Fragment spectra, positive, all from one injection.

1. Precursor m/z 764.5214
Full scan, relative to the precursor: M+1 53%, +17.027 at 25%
81.0703	47	C6H9+
91.0546	41	C7H7+
95.0859	64	C7H11+
102.1279	674	C6H16N+
109.1012	35
119.0855	35
131.0853	36
184.0730	792	C5H15NO4P+
185.0765	226
186.0774	119
239.2364	35
264.2680	35
313.2727	42
623.5023	999
Composition C43H75NO8P+; not identified further. Likely class: Glycerophospholipids. Observed at 11.3 min. Energy setting: 25.

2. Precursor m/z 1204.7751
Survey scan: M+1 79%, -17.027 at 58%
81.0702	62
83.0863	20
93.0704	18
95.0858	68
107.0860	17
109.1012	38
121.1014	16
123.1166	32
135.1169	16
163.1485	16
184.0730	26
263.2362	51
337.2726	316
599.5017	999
Best ion formula, uncertain: C63H116NO16P2+. Another ion of the same compound would help confirm this. Some main peaks are unassigned, so the spectrum may be mixed. Observed at 11.3 min. Energy setting: 25.

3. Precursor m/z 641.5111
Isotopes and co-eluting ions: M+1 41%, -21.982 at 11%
301.2117	6
303.2296	5	C18H32NaO2+
313.2731	7	C19H37O3+
337.2730	11
339.2886	11
359.2568	12	C21H36NaO3+
361.2707	5	C21H38NaO3+
385.2724	6	C23H38NaO3+
641.5094	999	C39H70NaO5+ (precursor)
Ion C39H70NaO5+, likely [M+Na]+ of C39H70O5; structure open. Likely class: Glycerolipids. A better scan would help confirm this. Observed at 11.3 min. Energy setting: 25.

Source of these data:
Source: Mus musculus
Instrument: Thermo Q Exactive Plus Orbitrap
Study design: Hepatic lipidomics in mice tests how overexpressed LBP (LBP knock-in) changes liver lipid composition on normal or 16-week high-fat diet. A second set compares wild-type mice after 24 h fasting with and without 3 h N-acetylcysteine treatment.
Time: 3 h NAC
Method: positive mode, reversed phase C18
Genotype: wild type
Material: liver
Treatment: 24 h fasting then N-acetylcysteine
Project: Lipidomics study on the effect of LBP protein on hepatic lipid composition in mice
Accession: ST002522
